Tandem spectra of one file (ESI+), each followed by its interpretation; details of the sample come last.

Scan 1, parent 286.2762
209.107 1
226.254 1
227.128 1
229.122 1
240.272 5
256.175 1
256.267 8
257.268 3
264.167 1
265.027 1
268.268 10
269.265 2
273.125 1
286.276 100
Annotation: The ion is C17H36NO2+. This scan alone may not settle the call. RT = 6.9 min

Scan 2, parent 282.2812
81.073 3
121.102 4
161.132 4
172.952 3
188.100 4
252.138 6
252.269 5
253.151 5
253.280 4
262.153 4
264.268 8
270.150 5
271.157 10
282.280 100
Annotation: The ion is C18H36NO+. This scan alone may not settle the call. RT = 7.0 min

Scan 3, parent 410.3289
161.132 6 C12H17+
177.165 10 C13H21+
215.181 7 C16H23+ (loss of C8H21NO4)
249.184 7 C16H25O2+ (loss of C8H19NO2)
257.234 6
321.259 7 C24H33+ (loss of H11NO4)
339.266 6 C24H35O+ (loss of H9NO3)
355.263 10
357.280 100 C24H37O2+ (loss of 2 H2O + NH3)
358.287 23
359.282 6
375.293 7 C24H39O3+ (loss of H2O + NH3)
408.322 11
410.332 16
Annotation: Tentatively ChenoDeoxyCholic acid, CC(CCC(=O)O)C1CCC2C3C(O)CC4CC(O)CCC4(C)C3CCC12C or a related isomer (C24H40O4, [M+NH4]+). Estimated probability 0.56. RT = 7.0 min.
Possible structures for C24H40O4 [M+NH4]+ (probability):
ChenoDeoxyCholic acid, CC(CCC(=O)O)C1CCC2C3C(O)CC4CC(O)CCC4(C)C3CCC12C, p=0.10
CC(CC(=O)O)C1CCC2C3CC(O)CC4CC(O)CCC4(C)C3CCC12C, p=0.06
Hyodeoxycholic acid, CC(CCC(=O)O)C1CCC2C3CC(O)C4CC(O)CCC4(C)C3CCC12C, p=0.05
Deoxycholic acid, CC(CCC(=O)O)C1CCC2C3CCC4CC(O)CCC4(C)C3CC(O)C12C, p=0.03
none of these, p=0.76

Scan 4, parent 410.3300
119.085 15 C9H11+
133.100 27 C10H13+
147.118 24 C11H15+
159.119 13
161.136 17
235.168 15 C15H23O2+ (loss of C9H21NO2)
238.256 18
250.195 12
275.198 15
355.263 13
357.279 100 C24H37O2+ (loss of 2 H2O + NH3)
358.278 29
373.278 16
395.296 19
Annotation: Tentative composition C24H44NO4+. Estimated probability 0.82. RT = 7.0 min

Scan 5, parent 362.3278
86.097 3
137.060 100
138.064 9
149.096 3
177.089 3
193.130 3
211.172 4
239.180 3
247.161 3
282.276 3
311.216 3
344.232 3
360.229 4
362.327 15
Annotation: Tentative composition C20H44NO4+. This scan alone may not settle the call. RT = 7.1 min

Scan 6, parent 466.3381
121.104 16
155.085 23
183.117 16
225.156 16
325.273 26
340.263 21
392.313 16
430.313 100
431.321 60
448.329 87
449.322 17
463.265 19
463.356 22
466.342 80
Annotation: Precursor loses H2O to 448.329. No confident formula. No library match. RT = 7.1 min

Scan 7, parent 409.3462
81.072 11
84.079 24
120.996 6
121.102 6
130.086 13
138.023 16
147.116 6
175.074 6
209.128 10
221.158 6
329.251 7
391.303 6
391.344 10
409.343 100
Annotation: Tentative composition C24H45N2O3+. This scan alone may not settle the call. RT = 7.1 min

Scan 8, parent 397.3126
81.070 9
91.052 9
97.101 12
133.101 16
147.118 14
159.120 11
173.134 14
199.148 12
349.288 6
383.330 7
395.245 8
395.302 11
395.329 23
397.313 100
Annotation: The ion is C27H41O2+. This scan alone may not settle the call. RT = 7.1 min

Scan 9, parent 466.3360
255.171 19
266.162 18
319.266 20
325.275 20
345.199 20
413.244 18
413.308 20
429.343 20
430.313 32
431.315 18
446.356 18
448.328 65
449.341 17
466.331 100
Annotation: The ion is C27H48NO3S+. This scan alone may not settle the call. RT = 7.2 min

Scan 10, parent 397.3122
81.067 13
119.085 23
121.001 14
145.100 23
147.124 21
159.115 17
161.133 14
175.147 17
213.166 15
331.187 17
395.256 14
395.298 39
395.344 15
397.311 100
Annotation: Tentative composition C27H41O2+. This scan alone may not settle the call. RT = 7.2 min

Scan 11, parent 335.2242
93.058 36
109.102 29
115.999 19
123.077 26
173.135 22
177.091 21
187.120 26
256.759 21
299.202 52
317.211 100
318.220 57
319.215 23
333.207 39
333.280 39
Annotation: Tentative composition C20H31O4+. Much of the strong signal is not assigned to this ion. RT = 7.2 min

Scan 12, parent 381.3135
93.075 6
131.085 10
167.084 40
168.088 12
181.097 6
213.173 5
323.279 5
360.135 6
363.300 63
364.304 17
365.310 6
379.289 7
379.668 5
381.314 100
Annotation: Precursor loses H2O to 363.300. Tentative formulas, best first: C22H41N2O3+ 0.32. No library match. RT = 7.2 min

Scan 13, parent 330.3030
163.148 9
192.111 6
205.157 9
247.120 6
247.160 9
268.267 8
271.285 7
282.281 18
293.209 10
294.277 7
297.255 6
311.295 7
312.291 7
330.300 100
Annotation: Tentative composition C19H40NO3+. This scan alone may not settle the call. RT = 7.2 min

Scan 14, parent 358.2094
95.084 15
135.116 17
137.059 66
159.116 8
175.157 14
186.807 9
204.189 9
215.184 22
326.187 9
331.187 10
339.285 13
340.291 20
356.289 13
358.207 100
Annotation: No confident formula. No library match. RT = 7.2 min

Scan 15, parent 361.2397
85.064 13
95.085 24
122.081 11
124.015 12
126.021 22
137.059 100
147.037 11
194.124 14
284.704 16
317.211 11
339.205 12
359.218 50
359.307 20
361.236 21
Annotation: Tentative composition C22H33O4+. Much of the strong signal is not assigned to this ion. RT = 7.2 min

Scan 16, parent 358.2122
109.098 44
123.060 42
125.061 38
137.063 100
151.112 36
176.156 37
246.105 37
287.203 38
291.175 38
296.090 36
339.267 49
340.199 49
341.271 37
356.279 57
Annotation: Precursor loses H2O to 340.199. No confident formula. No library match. RT = 7.3 min

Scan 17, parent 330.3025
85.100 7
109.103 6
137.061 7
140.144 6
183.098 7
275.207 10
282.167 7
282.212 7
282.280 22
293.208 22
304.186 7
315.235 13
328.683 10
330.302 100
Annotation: Tentative composition C19H40NO3+. This scan alone may not settle the call. RT = 7.3 min

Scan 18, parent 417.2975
106.050 56 C3H8NO3+
119.085 51 C9H11+
145.062 40 C5H9N2O3+
163.072 24 C5H11N2O4+
237.225 39
266.250 24 C17H32NO+ (loss of C4H9NO5)
284.259 20 C17H34NO2+ (loss of C4H7NO4)
294.243 13 C18H32NO2+ (loss of C3H9NO4)
312.257 100
313.260 24
399.288 87 C21H39N2O5+ (loss of H2O)
399.333 15
400.291 27
415.348 19
Annotation: Ion C21H41N2O6+, likely [M+H]+ of C21H40N2O6; structure open. Class: Carboxylic acids and derivatives. Estimated probability 0.94. RT = 7.3 min.
Possible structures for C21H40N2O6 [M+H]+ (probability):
CCCCCCCCCCCCCC(O)CC(=O)NCC(=O)NC(CO)C(=O)O (in silico), p=0.20
CC(C)CCCCCCCCCCC(O)CC(=O)NCC(=O)NC(CO)C(=O)O (in silico), p=0.04
none of these, p=0.76

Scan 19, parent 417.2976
106.052 21
119.086 15 C9H11+
133.067 20
145.062 17 C5H9N2O3+
163.071 19 C5H11N2O4+
237.227 24
284.261 10 C17H34NO2+ (loss of C4H7NO4)
312.256 100 C18H34NO3+ (loss of C3H7NO3)
313.259 21
338.216 8
399.242 11
399.288 40 C21H39N2O5+ (loss of H2O)
400.296 18
417.301 20
Annotation: Ion C21H41N2O6+, likely [M+H]+ of C21H40N2O6; structure open. This scan alone may not settle the call. Estimated probability 0.91. RT = 7.3 min.
Possible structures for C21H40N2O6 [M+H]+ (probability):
CCCCCCCCCCCCCC(O)CC(=O)NCC(=O)NC(CO)C(=O)O (in silico), p=0.18
CC(C)CCCCCCCCCCC(O)CC(=O)NCC(=O)NC(CO)C(=O)O (in silico), p=0.03
none of these, p=0.79

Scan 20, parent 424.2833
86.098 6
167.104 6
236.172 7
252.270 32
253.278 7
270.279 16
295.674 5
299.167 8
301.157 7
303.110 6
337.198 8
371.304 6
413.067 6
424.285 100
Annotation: Tentative composition C20H43NO6P+. This scan alone may not settle the call. RT = 7.3 min

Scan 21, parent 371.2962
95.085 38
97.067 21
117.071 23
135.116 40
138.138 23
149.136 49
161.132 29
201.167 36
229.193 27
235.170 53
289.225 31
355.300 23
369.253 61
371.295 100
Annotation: Tentative composition C25H39O2+. This scan alone may not settle the call. RT = 7.3 min

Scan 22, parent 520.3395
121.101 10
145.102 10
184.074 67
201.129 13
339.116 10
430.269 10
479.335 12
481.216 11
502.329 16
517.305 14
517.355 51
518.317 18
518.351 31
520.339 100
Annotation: Tentatively the lipid LPC 18:2 (C26H50NO7P, [M+H]+). RT = 7.4 min

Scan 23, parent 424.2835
142.028 4
252.270 44 C17H34N+ (loss of C3H9O6P)
253.273 9
270.281 15 C17H36NO+ (loss of C3H7O5P)
350.250 7
368.309 5
375.299 5
406.272 12 C20H41NO5P+ (loss of H2O)
407.262 6
407.292 4
422.222 5
422.319 7
422.349 4
424.283 100 precursor
Annotation: Tentative composition C20H43NO6P+. This scan alone may not settle the call. Estimated probability 0.77. RT = 7.4 min

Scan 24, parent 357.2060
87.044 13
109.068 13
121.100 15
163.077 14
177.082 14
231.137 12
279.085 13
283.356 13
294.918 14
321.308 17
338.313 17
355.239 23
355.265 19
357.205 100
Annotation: Tentative composition C20H30NaO4+. This ion alone may not settle the call. RT = 7.4 min

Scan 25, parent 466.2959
83.085 14 C6H11+
201.166 14 C15H21+
264.095 12
322.216 12 C15H33NO4P+ (loss of C7H12O3)
325.275 100 C20H37O3+ (loss of C2H8NO4P)
355.133 13
372.228 15 C19H35NO4P+ (loss of C3H10O3)
428.218 14
447.329 15
448.293 12
450.808 16
464.296 29
464.338 14
466.290 53 precursor
Annotation: Tentatively the lipid LPE 17:1 (C22H44NO7P, [M+H]+). This scan alone may not settle the call. Estimated probability 0.69. RT = 7.4 min

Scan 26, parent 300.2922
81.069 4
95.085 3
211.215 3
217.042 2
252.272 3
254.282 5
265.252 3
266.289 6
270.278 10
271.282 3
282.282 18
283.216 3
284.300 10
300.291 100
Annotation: Tentative composition C18H38NO2+. RT = 7.4 min

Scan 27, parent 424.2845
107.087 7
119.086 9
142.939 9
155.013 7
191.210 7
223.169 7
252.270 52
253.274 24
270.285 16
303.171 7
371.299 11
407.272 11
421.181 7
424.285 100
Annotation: Tentative composition C20H43NO6P+. This scan alone may not settle the call. RT = 7.4 min

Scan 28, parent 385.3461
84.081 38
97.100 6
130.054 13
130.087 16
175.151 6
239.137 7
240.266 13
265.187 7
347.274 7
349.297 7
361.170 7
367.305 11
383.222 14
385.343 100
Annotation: Tentative composition C22H45N2O3+. This scan alone may not settle the call. RT = 7.4 min

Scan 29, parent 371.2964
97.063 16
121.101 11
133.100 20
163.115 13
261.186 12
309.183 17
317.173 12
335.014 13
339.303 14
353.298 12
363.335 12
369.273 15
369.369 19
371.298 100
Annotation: Tentative composition C25H39O2+. This scan alone may not settle the call. RT = 7.4 min

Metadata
Source: Mus musculus
Instrument: maXis
Method: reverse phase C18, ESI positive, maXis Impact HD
Material: feces
Strain: C57Bl/6
Health: NASH, obese, no b or t cells
Time: 11 months
Antibiotics: none
Extract: ethanol-water (9:1)
Genotype: Rag1 knockout
Treatment: high-fat diet
Data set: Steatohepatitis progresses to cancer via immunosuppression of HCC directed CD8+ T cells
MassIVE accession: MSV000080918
